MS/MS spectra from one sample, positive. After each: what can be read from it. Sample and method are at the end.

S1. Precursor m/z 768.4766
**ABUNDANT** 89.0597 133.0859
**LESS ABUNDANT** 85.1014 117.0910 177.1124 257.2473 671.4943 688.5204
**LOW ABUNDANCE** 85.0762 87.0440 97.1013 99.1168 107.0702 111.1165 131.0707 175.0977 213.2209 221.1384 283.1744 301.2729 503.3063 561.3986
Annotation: [M+NH4]+ of C34H70O15S; a weak lead is CCCCCCCCCCCCOCCOCCOCCOCCOCCOCCOCCOCCOCCOCCOCCOS(=O)(=O)O or something close to it. (p = 0.51). Retention time: 11.7 min.
Chance of each structure for C34H70O15S [M+NH4]+: CCCCCCCCCCCCOCCOCCOCCOCCOCCOCCOCCOCCOCCOCCOCCOS(=O)(=O)O: 29%; not listed: 71%
Fragment ions: 85.1014 = C6H13+; 87.0440 = C4H7O2+; 89.0597 = C4H9O2+; 97.1013 = C7H13+; 107.0702 = C4H11O3+; 117.0910 = C6H13O2+; 133.0859 = C6H13O3+; 177.1124 = C8H17O4+; 221.1384 = C10H21O5+; 257.2473 = C16H33O2+; 283.1744 = C12H27O7+; 301.2729 = C18H37O3+; 671.4943 = C34H71O12+ (H3NO3S lost)

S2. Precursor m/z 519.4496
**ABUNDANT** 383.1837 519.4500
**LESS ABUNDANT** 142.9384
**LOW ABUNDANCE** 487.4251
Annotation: Reads as siloxane background ion. A better scan would help confirm this. (p = 0.93). Retention time: 12.0 min.

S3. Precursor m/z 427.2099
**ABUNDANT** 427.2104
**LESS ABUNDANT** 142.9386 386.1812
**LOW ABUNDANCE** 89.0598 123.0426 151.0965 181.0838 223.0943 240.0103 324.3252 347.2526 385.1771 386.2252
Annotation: Mass differences fit SO3 to 347.2526. By mass alone: 151.0965 C6H15O4+, 89.0598 C4H9O2+. Retention time: 12.4 min.

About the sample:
Source given for the study: environmental samples
MS platform: Q Exactive
Study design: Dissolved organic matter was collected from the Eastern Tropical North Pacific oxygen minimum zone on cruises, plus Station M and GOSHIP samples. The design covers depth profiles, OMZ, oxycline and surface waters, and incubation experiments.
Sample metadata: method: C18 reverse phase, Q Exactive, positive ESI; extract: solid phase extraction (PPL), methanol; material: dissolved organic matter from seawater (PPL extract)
Dataset: Lab ETNP 2017 and 2018
Accession: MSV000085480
